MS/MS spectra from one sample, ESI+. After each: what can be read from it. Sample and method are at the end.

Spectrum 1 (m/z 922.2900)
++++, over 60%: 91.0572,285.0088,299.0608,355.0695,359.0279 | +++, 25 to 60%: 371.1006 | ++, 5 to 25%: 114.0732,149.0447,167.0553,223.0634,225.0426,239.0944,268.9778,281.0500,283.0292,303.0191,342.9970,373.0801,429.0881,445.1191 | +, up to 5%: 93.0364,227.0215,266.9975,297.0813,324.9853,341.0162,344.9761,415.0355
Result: Likely siloxane background ion. Estimated probability 0.95. RT 12.7 min.

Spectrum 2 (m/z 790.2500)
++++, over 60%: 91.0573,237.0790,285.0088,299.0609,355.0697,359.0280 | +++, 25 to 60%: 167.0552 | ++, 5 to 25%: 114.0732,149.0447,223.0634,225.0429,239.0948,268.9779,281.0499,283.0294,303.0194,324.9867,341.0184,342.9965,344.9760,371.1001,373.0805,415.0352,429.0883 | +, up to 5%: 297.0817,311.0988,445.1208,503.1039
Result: Likely siloxane background ion. Estimated probability 0.95. RT 12.7 min.

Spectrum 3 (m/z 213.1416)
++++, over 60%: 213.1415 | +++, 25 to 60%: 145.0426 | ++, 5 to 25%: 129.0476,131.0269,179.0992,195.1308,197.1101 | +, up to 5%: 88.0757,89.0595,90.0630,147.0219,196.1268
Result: Neutral losses: H2O to 195.1308. RT 12.8 min.

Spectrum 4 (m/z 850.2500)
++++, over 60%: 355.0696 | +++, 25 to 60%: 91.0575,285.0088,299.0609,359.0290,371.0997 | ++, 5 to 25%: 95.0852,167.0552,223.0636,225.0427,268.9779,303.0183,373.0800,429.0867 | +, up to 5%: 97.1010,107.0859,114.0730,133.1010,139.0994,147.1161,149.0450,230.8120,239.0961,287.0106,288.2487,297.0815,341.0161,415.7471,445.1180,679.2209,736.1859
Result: Likely siloxane background ion. Estimated probability 0.95. RT 12.9 min.

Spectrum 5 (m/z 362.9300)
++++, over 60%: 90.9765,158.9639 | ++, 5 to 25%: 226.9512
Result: Likely salt cluster ion: C2H9O10SNa6+. Estimated probability 0.97. RT 12.9 min.

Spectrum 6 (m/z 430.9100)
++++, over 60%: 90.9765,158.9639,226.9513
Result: Likely inorganic or metal-containing ion. Estimated probability 0.80. RT 12.9 min.

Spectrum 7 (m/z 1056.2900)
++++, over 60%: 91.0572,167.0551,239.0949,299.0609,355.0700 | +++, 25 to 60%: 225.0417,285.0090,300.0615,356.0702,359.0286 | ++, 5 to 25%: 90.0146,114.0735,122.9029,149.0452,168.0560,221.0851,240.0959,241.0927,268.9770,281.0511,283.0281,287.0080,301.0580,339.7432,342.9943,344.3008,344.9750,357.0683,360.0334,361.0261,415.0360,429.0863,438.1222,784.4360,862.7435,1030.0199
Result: Likely siloxane background ion. Estimated probability 0.95. RT 12.9 min.

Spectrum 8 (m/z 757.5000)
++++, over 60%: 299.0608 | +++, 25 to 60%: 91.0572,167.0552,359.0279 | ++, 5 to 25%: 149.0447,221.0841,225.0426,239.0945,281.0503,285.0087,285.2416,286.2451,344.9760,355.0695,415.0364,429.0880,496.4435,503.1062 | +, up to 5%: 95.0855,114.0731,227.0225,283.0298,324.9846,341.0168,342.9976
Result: Likely siloxane background ion. Estimated probability 0.95. RT 13.0 min.

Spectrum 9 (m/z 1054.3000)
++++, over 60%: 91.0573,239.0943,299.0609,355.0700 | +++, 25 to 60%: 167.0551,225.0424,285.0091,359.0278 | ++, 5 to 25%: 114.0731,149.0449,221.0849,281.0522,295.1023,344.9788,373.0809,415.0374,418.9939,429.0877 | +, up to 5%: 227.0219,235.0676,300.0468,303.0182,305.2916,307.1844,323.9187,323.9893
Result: Likely siloxane background ion. Estimated probability 0.95. RT 13.0 min.

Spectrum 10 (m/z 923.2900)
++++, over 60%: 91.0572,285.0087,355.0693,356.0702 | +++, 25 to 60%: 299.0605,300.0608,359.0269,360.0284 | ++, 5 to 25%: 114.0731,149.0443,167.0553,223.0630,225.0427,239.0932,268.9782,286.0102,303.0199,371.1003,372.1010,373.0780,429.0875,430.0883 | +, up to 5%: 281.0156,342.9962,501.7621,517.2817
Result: Likely siloxane background ion. Estimated probability 0.95. RT 13.0 min.

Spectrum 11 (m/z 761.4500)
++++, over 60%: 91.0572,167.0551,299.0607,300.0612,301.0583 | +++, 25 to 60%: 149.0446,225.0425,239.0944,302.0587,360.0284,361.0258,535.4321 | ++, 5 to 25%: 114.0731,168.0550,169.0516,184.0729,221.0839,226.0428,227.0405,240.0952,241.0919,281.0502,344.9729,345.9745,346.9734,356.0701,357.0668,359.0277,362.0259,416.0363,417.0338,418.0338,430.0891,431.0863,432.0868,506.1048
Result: Tentative composition C37H70NaO12S+. Another ion of the same compound would help confirm this. Estimated probability 0.51. RT 13.1 min.
Annotated peaks: 91.0572 = C4H11S+ | 149.0446 = C5H9O5+ | 167.0551 = C5H11O6+ | 184.0729 = C9H12O4+• | 221.0839 = C9H17O4S+ | 225.0425 = C7H13O6S+ | 239.0944 = C9H19O5S+ | 241.0919 = C8H17O8+ | 281.0502 = C9H13O10+ | 299.0607 = C9H15O11+ | 301.0583 = C9H17O9S+ | 359.0277 = C10H15O12S+ | 535.4321 = C31H60NaO5+

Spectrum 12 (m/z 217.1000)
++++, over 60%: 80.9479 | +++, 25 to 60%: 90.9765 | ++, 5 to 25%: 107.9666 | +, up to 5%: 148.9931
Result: Likely inorganic or metal-containing ion. This scan alone may not settle the call. Estimated probability 0.78. RT 13.1 min.

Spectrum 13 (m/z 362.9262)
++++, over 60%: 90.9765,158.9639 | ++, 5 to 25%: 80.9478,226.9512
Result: Likely salt cluster ion: C5H5O10Na6+. Estimated probability 0.94. RT 13.1 min.

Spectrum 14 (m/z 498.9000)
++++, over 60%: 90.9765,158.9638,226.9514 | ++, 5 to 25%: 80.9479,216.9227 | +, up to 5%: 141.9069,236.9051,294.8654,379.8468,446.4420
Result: Likely salt cluster ion: C7H3O10F6Na6+. Estimated probability 0.96. RT 13.1 min.

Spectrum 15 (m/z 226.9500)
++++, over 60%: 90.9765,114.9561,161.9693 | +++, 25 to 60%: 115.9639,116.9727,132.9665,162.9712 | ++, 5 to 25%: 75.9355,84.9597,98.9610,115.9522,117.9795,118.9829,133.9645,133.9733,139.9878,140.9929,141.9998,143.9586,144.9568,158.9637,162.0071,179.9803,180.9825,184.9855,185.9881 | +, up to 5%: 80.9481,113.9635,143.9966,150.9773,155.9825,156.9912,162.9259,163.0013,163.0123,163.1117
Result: Likely inorganic or metal-containing ion. Estimated probability 0.80. RT 13.1 min.

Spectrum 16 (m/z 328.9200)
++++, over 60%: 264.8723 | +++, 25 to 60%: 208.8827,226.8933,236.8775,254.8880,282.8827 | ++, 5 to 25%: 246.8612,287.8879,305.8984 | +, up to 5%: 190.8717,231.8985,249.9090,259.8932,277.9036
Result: Likely inorganic or metal-containing ion. Estimated probability 0.80. RT 13.1 min.
